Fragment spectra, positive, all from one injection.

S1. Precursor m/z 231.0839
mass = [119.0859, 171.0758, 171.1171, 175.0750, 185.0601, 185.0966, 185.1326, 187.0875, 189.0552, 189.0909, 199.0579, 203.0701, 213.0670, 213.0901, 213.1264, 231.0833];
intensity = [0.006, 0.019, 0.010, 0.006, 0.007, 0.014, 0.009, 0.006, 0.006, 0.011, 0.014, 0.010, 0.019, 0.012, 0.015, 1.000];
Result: Composition C8H16NaO6+; not identified further. Another ion of the same compound would help confirm this. RT 0.9 min.

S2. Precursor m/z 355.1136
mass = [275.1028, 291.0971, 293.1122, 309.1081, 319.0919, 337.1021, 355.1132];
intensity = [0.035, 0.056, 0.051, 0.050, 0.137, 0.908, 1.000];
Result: Ion C15H19N2O8+, likely [M+H]+ of C15H18N2O8; structure open. RT 0.9 min.
Structure candidates for C15H18N2O8 [M+H]+, most likely first: O=C(O)CCCC(NC=CC1=CC(C(=O)O)=NC(C(=O)O)C1)C(=O)O (in silico) (8%) | Nc1c(CC(=O)O)c(N)c(CC(=O)O)c(CC(=O)O)c1CCC(=O)O (4%) | Nc1c(CCC(=O)O)c(CC(=O)O)c(N)c(CC(=O)O)c1CC(=O)O (3%) | other (85%)
Peak formulas, by exact mass: 355.1132 C15H19N2O8+ precursor | 337.1021 C15H17N2O7+ (H2O lost) | 319.0919 C15H15N2O6+ (2 H2O lost) | 293.1122 C14H17N2O5+ (CH2O3 lost) | 291.0971 C14H15N2O5+ (CH2O2 + H2O lost)

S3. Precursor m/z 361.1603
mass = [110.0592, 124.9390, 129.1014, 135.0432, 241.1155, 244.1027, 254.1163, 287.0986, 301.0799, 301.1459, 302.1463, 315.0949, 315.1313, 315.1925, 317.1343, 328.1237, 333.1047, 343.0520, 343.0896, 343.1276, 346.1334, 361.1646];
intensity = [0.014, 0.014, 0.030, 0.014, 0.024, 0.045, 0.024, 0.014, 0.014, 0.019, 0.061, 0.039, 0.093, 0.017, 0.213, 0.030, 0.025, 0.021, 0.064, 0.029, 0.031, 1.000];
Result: By mass alone: 129.1014 C6H13N2O+, 110.0592 C6H8NO+. RT 0.9 min.

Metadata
Source given for the study: environmental samples
Instrument: LTQ Orbitrap Elite
Site: Imperial Beach
Latitude and longitude as deposited: 32.58 N, 117.13 W
Setting: surf zone
Material: seawater or river water
Extract: PPL solid-phase extraction
Method: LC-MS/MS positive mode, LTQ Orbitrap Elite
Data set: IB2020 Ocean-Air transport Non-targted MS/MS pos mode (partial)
